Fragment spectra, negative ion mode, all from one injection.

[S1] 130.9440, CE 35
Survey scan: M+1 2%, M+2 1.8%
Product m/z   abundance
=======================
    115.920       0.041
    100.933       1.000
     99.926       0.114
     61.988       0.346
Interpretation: Likely inorganic or metal-containing ion. Confidence 0.80. It comes off at 12.3 min.

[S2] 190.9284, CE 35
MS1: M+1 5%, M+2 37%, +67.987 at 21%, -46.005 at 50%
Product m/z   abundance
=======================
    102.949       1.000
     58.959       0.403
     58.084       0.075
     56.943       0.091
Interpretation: Likely inorganic or metal-containing ion. A better scan would help confirm this. Confidence 0.78. It comes off at 12.3 min.

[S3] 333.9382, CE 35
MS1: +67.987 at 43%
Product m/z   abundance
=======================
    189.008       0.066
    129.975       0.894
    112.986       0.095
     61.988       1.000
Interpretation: Likely salt cluster ion: C4H4NO11Na4-. Confidence 0.94. It comes off at 12.3 min.

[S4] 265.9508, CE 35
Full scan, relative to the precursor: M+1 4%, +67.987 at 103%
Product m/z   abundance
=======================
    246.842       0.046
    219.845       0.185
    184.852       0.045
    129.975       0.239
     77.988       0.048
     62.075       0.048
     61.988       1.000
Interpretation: Likely salt cluster ion: C3H3NO9Na3-. Confidence 0.97. It comes off at 12.3 min.

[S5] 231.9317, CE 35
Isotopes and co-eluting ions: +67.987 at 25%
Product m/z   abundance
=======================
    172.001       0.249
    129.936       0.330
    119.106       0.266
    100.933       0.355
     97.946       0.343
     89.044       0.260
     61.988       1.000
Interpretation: Likely inorganic or metal-containing ion. Confidence 0.65. It comes off at 12.3 min.

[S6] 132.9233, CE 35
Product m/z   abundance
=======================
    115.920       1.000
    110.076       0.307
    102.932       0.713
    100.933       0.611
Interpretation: Likely inorganic or metal-containing ion. Confidence 0.80. It comes off at 12.3 min.

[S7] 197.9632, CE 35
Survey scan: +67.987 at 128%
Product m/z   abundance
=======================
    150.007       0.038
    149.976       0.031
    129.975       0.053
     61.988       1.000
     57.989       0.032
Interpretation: Ranked ion formulas (unconfirmed): C4H5ClNO4S- (47% of fragment height). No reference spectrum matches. It comes off at 12.3 min.

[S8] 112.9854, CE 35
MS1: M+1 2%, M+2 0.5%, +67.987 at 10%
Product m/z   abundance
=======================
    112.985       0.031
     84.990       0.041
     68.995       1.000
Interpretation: Tentatively Trifluoroacetic acid, O=C(O)C(F)(F)F (C2HF3O2, [M-H]-). Class: Carboxylic acids and derivatives. Confidence 0.60. It comes off at 12.3 min.
Possible structures for C2HF3O2 [M-H]- (probability): Trifluoroacetic acid, O=C(O)C(F)(F)F 0.60; none of these 0.40
Annotated peaks: 112.985: C2F3O2- (precursor); 84.990: CF3O- loss of CO; 68.995: CF3- loss of CO2

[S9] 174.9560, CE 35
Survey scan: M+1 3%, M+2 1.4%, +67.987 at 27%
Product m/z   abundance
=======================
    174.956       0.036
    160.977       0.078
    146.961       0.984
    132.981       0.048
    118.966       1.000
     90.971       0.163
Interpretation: Likely calcium adduct ion: CaC3H3O6-. Confidence 0.89. It comes off at 12.3 min.

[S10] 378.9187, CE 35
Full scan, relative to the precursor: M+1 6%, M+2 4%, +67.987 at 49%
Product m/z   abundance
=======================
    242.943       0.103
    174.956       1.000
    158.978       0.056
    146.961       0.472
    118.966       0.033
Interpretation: Likely inorganic or metal-containing ion. Confidence 0.80. It comes off at 12.3 min.

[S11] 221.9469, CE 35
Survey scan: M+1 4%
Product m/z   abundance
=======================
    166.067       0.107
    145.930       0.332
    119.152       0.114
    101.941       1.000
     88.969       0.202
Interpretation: Likely inorganic or metal-containing ion. Confidence 0.80. It comes off at 12.3 min.

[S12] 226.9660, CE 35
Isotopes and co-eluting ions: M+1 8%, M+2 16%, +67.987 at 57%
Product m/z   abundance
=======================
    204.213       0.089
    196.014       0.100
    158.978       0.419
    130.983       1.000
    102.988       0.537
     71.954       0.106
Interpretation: Likely inorganic or metal-containing ion. A better scan would help confirm this. Confidence 0.78. It comes off at 12.3 min.

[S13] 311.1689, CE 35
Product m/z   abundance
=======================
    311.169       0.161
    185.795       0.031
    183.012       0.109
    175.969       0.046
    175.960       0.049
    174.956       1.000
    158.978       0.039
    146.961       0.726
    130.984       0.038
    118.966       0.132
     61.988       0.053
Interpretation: Tentative composition C17H27O3S-. Much of the strong signal is not assigned to this ion. The spectrum may be mixed. It comes off at 12.3 min.

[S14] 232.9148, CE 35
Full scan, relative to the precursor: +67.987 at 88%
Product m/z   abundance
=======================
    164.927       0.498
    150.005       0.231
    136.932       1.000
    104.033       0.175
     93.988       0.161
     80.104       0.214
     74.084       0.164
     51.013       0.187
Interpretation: Likely inorganic or metal-containing ion. A better scan would help confirm this. Confidence 0.78. It comes off at 12.3 min.

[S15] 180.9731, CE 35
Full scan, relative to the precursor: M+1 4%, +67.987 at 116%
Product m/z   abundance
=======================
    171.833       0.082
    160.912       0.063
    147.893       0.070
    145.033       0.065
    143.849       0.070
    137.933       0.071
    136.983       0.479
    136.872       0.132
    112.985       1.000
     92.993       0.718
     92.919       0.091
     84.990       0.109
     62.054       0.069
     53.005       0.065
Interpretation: Likely inorganic or metal-containing ion. Confidence 0.80. It comes off at 12.4 min.

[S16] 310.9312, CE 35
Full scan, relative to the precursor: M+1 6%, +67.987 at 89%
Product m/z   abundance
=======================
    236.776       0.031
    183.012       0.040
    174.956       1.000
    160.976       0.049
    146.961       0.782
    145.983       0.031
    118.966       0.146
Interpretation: Likely inorganic or metal-containing ion. Confidence 0.80. It comes off at 12.4 min.

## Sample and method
Species: Vibrio cholerae
Acquired on: Thermo Fusion Orbitrap
Material: bacterial cells
Strain: N16961 background
Method: rp neg
Run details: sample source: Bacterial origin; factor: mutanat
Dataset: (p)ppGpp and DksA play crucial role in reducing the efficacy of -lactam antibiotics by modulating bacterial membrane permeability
